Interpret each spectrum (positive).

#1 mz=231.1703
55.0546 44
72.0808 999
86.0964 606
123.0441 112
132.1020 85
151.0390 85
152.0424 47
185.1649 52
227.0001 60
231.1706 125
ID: Ion C11H23N2O3+, likely [M+H]+ of C11H22N2O3; structure open. Likely class: Carboxylic acids and derivatives. (p = 0.96). Eluted at 0.9 min.
Assigned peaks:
  55.0546 C4H7+ loss of C7H16N2O3
  72.0808 C4H10N+ loss of C7H13NO3
  86.0964 C5H12N+ loss of C6H11NO3
  123.0441 C7H7O2+ loss of C4H16N2O
  132.1020 C6H14NO2+ loss of C5H9NO
  185.1649 C10H21N2O+ loss of CH2O2
  231.1706 C11H23N2O3+ precursor
Possible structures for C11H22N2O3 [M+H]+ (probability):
  Valylleucine, CC(C)CC(NC(=O)C(N)C(C)C)C(=O)O, p=14%
  ValylIsoleucine, CCC(C)C(NC(=O)C(N)C(C)C)C(=O)O, p=6%
  none of these, p=80%

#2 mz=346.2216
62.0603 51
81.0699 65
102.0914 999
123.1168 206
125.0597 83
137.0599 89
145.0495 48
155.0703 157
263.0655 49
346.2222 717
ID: Ion C17H32NO6+, likely [M+H]+ of C17H31NO6; structure open. A better scan would help confirm this. (p = 0.77). Eluted at 0.9 min.
Assigned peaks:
  62.0603 C2H8NO+
  81.0699 C6H9+
  102.0914 C5H12NO+
  123.1168 C9H15+
  125.0597 C7H9O2+
  137.0599 C8H9O2+
  145.0495 C6H9O4+
  155.0703 C8H11O3+ loss of C9H21NO3
  346.2222 C17H32NO6+ precursor
Possible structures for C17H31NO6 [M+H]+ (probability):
  CC1(C)CC(O)CC(C)(C)N1CCOC(=O)CCC(=O)OCCO (in silico), p=12%
  COC(=O)CC(OCCN1C(C)(C)CC(O)CC1(C)C)C(=O)OC, p=4%
  none of these, p=84%

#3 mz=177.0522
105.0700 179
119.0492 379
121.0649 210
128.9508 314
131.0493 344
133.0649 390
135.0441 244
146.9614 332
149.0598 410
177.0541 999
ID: Ion C10H9O3+, likely [M+H]+ of C10H8O3; structure open. (p = 0.72). Eluted at 0.9 min.
Assigned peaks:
  105.0700 C8H9+ loss of C2O3
  119.0492 C8H7O+ loss of C2H2O2
  121.0649 C8H9O+ loss of C2O2
  131.0493 C9H7O+ loss of CH2O2
  133.0649 C9H9O+ loss of CO2
  135.0441 C8H7O2+ loss of C2H2O
  149.0598 C9H9O2+ loss of CO
  177.0541 C10H9O3+ precursor

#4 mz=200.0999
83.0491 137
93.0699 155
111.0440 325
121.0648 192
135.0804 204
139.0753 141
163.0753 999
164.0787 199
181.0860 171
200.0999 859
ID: Ion C10H15O4+, likely [M+H]+ of C10H14O4; structure open. What was isolated is the M+1 isotope of that ion. (p = 0.89). Eluted at 0.9 min.

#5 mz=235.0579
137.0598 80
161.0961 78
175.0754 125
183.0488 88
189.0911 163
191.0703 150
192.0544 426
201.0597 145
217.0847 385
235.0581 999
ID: Tentative composition C10H12NaO5+. Another ion of the same compound would help confirm this. Eluted at 0.9 min.

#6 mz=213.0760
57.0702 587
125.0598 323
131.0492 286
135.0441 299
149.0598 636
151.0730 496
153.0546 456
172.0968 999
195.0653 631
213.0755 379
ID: Ion C10H13O5+, likely [M+H]+ of C10H12O5; structure open. (p = 0.77). Eluted at 0.9 min.
Assigned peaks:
  57.0702 C4H9+ loss of C6H4O5
  125.0598 C7H9O2+ loss of C3H4O3
  131.0492 C9H7O+ loss of CH6O4
  135.0441 C8H7O2+ loss of C2H6O3
  149.0598 C9H9O2+ loss of CH2O2 + H2O
  153.0546 C8H9O3+ loss of C2H4O2
  195.0653 C10H11O4+ loss of H2O
  213.0755 C10H13O5+ precursor

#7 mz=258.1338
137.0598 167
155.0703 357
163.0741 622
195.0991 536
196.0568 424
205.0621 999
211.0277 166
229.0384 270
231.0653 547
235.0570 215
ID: The ion is C12H20NO5+. A better scan would help confirm this. Some main peaks are unassigned, so the spectrum may be mixed. Eluted at 0.9 min.

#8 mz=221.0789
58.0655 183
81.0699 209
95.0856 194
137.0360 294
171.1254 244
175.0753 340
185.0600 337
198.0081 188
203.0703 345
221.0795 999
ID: Tentative composition C10H14NaO4+. A better scan would help confirm this. Eluted at 0.9 min.

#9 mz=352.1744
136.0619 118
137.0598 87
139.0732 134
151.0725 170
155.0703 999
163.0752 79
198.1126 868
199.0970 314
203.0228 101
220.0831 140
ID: Tentative composition C18H26NO6+. (p = 0.76). Eluted at 0.9 min.
Assigned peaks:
  137.0598 C8H9O2+
  155.0703 C8H11O3+ loss of C10H15NO3
  163.0752 C10H11O2+ loss of C8H15NO4
  198.1126 C10H16NO3+ loss of C8H10O3
  199.0970 C10H15O4+ loss of C8H11NO2

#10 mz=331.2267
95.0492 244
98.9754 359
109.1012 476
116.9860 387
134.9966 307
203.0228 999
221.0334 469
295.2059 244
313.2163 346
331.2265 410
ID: Tentative composition C21H31O3+. (p = 0.82). Eluted at 1.0 min.
Assigned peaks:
  95.0492 C6H7O+
  109.1012 C8H13+
  295.2059 C21H27O+ loss of 2 H2O
  313.2163 C21H29O2+ loss of H2O
  331.2265 C21H31O3+ precursor
Possible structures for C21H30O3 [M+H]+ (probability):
  CC(C)=CCCC(C)=C(O)CCC(C)=CCc1cc(O)ccc1O, p=7%
  CC(C)=CC=CC1(C)CCCC(C)C1(O)Cc1cc(O)ccc1O, p=4%
  Turricolol E, CC(C)=CCCC(=CCCC(C)=CCc1cc(O)ccc1O)CO, p=4%
  none of these, p=85%

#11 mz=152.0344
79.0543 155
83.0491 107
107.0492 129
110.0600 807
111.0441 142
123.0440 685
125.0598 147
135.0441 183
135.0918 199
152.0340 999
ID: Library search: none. No formula scored well. Eluted at 1.0 min.

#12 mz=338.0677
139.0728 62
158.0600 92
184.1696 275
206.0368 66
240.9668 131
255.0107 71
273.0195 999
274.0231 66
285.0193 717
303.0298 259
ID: Ion C12H18Cl2N3O4+, likely [M+NH4]+ of C12H14Cl2N2O4; structure open. Likely class: Benzene and substituted derivatives. (p = 0.85). Eluted at 1.0 min.
Assigned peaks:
  158.0600 C10H8NO+ loss of C2H10Cl2N2O3
  206.0368 C11H9ClNO+ loss of CH9ClN2O3
  273.0195 C11H11Cl2N2O2+ loss of CH7NO2
  285.0193 C12H11Cl2N2O2+ loss of 2 H2O + NH3
  303.0298 C12H13Cl2N2O3+ loss of H2O + NH3
Possible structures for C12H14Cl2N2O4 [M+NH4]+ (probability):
  NC(=O)c1ccc(C(O)C(CO)NC(=O)C(Cl)Cl)cc1, p=18%
  O=CNc1ccc(C(O)C(CO)NC(=O)C(Cl)Cl)cc1 (in silico), p=12%
  none of these, p=70%

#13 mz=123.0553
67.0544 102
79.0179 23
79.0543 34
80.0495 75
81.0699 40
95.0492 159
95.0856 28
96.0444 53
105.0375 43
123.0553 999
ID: The ion is C6H7N2O+. Eluted at 1.0 min.

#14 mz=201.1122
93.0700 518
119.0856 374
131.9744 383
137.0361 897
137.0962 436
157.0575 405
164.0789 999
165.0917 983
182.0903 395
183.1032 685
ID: Ion C10H17O4+, likely [M+H]+ of C10H16O4; structure open. Eluted at 1.0 min.

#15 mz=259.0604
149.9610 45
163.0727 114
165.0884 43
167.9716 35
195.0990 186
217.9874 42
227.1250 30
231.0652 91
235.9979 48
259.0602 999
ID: The ion is C14H11O5+. A better scan would help confirm this. Eluted at 1.0 min.

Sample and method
Species: Alternaria
Instrument: Q Exactive
Time: 3 weeks
Extract: ethyl acetate
Method: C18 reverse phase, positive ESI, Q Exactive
Material: fungal culture extract
Study: Chemical and Genetic Fungal Diversity
